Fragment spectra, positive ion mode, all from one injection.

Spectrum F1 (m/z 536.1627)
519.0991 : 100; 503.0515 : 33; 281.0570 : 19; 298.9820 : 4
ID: Reads as siloxane background ion. This scan alone may not settle the call. Retention time: 1137 s.

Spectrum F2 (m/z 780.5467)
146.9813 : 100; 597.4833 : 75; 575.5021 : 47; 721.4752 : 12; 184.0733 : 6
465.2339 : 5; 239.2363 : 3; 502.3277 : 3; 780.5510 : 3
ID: C42H80NNaO8P+; most likely C42H80NO8P as [M+Na]+. No structure assigned. Class: Glycerophospholipids. Retention time: 1149 s.
Fragment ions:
- 780.5510 precursor
- 721.4752 C39H71NaO8P+
- 575.5021 C37H67O4+
- 146.9813 C2H5NaO4P+

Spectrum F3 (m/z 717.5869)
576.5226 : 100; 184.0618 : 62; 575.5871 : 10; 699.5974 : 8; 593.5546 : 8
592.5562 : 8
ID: C40H82N2O6P+; most likely C40H81N2O6P as [M+H]+. No structure assigned. This scan alone may not settle the call. Retention time: 1170 s.
Fragment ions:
- 575.5871 C38H75N2O+

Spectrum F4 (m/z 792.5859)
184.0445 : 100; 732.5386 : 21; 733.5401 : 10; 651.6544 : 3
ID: Ion formula probably C46H83NO7P+. Retention time: 1172 s.

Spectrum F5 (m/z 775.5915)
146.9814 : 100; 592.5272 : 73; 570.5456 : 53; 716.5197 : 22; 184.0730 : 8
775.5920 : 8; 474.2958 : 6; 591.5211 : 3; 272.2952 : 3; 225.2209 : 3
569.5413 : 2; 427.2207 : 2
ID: Ion formula probably C42H84N2O8P+. This scan alone may not settle the call. Retention time: 1172 s.
Fragment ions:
- 775.5920 precursor
- 716.5197 C39H75NO8P+
- 592.5272 C37H70NO4+
- 570.5456 C35H72NO4+
- 474.2958 C24H45NO6P+
- 184.0730 C5H15NO4P+

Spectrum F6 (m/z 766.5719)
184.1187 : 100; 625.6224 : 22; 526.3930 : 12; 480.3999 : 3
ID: Ion formula C44H81NO7P+; adduct and structure open. This scan alone may not settle the call. Some main peaks are unassigned, so the spectrum may be mixed. Retention time: 1181 s.

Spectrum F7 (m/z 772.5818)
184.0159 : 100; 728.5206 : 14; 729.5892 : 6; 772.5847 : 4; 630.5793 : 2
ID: Ion formula probably C43H83NO8P+. Retention time: 1187 s.
Fragment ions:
- 772.5847 precursor
- 728.5206 C40H75NO8P+
- 184.0159 C7H7NO3P+

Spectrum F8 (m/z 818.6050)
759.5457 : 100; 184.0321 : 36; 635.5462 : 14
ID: Ion formula probably C48H85NO7P+. This scan alone may not settle the call. Some main peaks are unassigned, so the spectrum may be mixed. Retention time: 1188 s.

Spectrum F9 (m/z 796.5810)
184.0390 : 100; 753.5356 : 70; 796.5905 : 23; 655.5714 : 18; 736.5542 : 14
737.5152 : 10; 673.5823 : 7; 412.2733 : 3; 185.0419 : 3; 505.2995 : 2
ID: Ion formula probably C45H83NO8P+. This scan alone may not settle the call. Retention time: 1195 s.

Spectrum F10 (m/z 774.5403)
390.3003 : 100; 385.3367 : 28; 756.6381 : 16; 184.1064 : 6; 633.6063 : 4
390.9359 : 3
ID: Ion formula probably C45H77NO7P+. This scan alone may not settle the call. Retention time: 1195 s.
Fragment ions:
- 390.3003 C24H40NO3+

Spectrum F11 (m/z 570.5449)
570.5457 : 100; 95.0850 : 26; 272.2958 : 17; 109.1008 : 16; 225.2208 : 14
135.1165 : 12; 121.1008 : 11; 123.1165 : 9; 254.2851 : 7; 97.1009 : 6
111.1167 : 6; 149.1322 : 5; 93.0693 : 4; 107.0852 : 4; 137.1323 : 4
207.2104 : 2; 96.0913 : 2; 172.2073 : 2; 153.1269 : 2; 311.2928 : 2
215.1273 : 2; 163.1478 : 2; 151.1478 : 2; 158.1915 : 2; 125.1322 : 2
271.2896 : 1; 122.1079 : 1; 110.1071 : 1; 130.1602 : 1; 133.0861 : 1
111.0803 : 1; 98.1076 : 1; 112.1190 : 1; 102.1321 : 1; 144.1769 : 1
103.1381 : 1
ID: By mass alone: 163.1478 C12H19+, 153.1269 C10H17O+, 151.1478 C11H19+, 149.1322 C11H17+, 137.1323 C10H17+, 135.1165 C10H15+, 125.1322 C9H17+, 123.1165 C9H15+, 121.1008 C9H13+, 111.1167 C8H15+, 109.1008 C8H13+, 107.0852 C8H11+, 97.1009 C7H13+, 95.0850 C7H11+, 93.0693 C7H9+. No confident formula. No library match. Retention time: 1197 s.

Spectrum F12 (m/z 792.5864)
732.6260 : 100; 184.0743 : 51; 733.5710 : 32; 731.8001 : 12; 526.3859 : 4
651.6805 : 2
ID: Ion formula probably C46H83NO7P+. This scan alone may not settle the call. Some main peaks are unassigned, so the spectrum may be mixed. Retention time: 1199 s.

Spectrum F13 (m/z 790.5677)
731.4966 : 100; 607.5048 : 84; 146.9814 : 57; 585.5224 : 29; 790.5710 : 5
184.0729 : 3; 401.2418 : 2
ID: C44H82NNaO7P+; most likely C44H82NO7P as [M+Na]+. No structure assigned. Retention time: 1201 s.
Fragment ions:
- 790.5710 precursor
- 731.4966 C41H73NaO7P+
- 585.5224 C39H69O3+
- 146.9814 C2H5NaO4P+

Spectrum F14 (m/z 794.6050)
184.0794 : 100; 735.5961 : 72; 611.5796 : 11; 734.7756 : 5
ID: Ion formula probably C46H85NO7P+. This scan alone may not settle the call. Some main peaks are unassigned, so the spectrum may be mixed. Retention time: 1204 s.

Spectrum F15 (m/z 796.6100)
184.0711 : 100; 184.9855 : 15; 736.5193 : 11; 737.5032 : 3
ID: Ion formula probably C46H85NO7P+. What was isolated is the M+2 isotope of that ion. Retention time: 1207 s.

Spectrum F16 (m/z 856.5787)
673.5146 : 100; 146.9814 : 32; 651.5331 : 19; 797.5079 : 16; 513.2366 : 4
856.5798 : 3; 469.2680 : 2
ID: Tentatively the lipid PC 40:6 (C48H84NO8P, [M+Na]+). Retention time: 1218 s.
Fragment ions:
- 856.5798 precursor
- 797.5079 C45H75NaO8P+
- 651.5331 C43H71O4+
- 513.2366 C27H39NaO6P+
- 146.9814 C2H5NaO4P+

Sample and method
Sample origin: Homo sapiens
Acquired on: LTQ Velos ETD
Method: LC-MS/MS lipidomics positive mode
Material: blood plasma
Clinical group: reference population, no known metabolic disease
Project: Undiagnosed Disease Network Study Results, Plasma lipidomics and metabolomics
